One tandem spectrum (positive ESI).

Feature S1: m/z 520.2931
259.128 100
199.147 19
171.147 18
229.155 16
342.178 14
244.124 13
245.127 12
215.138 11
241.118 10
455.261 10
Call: Not annotated. Retention time: 3.5 min.

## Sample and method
Source: Staphylococcus epidermidis
Mass spectrometer: maXis
Study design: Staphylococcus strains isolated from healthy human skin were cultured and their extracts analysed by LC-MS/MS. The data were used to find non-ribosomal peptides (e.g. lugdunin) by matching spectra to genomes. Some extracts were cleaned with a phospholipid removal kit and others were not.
Material: bacterial culture supernatant extract
Medium: Tryptic Soy Broth
Setting: healthy human skin isolate
Extract: methanol
Project: Staphylococcus healthy skin isolates
Repository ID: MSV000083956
